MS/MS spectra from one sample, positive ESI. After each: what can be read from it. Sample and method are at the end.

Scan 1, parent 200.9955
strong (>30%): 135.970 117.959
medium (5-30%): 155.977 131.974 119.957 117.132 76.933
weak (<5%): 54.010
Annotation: Reads as inorganic or metal-containing ion. It comes off at 142 s.

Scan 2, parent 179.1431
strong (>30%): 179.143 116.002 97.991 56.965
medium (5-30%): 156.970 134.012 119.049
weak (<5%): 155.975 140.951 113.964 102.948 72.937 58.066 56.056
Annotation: Ion formula probably C12H19O+. A better scan would help confirm this. Some main peaks are unassigned, so the spectrum may be mixed. It comes off at 118 s.

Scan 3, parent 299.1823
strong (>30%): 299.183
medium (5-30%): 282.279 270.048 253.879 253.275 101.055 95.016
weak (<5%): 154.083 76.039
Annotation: Ion formula probably C14H28NaO5+. This ion alone may not settle the call. It comes off at 149 s.

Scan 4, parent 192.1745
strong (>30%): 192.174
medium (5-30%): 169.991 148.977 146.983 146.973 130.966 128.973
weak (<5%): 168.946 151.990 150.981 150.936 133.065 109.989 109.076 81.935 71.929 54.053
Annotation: Ion formula C13H22N+; adduct and structure open. A better scan would help confirm this. It comes off at 149 s.

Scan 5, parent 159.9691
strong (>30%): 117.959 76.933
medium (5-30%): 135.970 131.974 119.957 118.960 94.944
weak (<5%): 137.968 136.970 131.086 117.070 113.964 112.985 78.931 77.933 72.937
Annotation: Reads as inorganic or metal-containing ion. It comes off at 133 s.

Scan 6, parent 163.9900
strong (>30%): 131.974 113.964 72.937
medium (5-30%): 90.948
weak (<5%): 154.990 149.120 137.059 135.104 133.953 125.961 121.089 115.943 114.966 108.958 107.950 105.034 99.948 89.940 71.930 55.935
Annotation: Reads as inorganic or metal-containing ion. It comes off at 152 s.

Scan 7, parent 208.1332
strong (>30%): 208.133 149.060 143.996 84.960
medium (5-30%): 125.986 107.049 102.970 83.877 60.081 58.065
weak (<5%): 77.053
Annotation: Ion formula C12H18NO2+; adduct and structure open. It comes off at 107 s.

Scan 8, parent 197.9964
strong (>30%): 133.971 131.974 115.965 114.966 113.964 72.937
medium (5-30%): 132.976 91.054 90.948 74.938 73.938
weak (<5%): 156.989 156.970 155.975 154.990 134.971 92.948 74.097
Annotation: Reads as inorganic or metal-containing ion. It comes off at 151 s.

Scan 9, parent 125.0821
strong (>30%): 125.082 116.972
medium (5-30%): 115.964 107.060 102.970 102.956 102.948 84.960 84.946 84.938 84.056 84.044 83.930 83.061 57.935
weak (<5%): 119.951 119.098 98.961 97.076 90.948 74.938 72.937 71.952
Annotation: Ion formula probably C5H9N4+. It comes off at 143 s.

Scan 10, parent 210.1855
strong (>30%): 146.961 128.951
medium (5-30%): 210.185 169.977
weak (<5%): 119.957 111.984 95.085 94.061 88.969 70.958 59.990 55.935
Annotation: Reads as inorganic or metal-containing ion. It comes off at 138 s.

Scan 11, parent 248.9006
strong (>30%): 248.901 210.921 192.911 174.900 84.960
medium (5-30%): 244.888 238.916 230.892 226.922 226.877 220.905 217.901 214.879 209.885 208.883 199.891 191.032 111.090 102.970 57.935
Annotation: Reads as inorganic or metal-containing ion. It comes off at 7 s.

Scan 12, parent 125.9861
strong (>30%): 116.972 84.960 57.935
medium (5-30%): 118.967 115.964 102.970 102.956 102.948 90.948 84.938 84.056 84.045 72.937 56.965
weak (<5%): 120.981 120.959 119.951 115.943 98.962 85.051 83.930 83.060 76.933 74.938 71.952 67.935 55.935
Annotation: Reads as inorganic or metal-containing ion. It comes off at 137 s.

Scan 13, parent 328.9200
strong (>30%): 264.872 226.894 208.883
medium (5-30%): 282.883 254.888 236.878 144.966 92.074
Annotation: Reads as inorganic or metal-containing ion. It comes off at 129 s.

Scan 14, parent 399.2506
strong (>30%): 199.073 [C6H16O5P+] 101.096 [C6H13O+] 83.086 [C6H11+] 57.070 [C4H9+] 55.055 [C4H7+]
medium (5-30%): 299.161 [C12H28O6P+] 296.294 143.011 [C2H8O5P+] 98.984 [H4O4P+] 59.050 [C3H7O+]
weak (<5%): 257.765 195.044
Annotation: [M+H]+ of C18H39O7P; best candidate, uncertain: Tri(butoxyethyl)phosphate, CCCCOCCOP(=O)(OCCOCCCC)OCCOCCCC. Likely class: Organic phosphoric acids and derivatives. It comes off at 153 s.
Ranked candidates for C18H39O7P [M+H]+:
Tri(butoxyethyl)phosphate, CCCCOCCOP(=O)(OCCOCCCC)OCCOCCCC (62%)
none of these (38%)

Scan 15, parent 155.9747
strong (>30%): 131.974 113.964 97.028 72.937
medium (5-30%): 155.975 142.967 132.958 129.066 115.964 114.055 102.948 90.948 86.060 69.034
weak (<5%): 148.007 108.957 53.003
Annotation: Reads as inorganic or metal-containing ion. It comes off at 7 s.

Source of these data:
Acquired on: Q Exactive
Study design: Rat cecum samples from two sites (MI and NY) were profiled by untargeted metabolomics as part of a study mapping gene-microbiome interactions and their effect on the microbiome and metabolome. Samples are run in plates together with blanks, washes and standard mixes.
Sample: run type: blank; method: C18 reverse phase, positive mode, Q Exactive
Project: CMI - SEED - Cecum Metabolomics
Keywords: rat, cecum, SEED, CMI
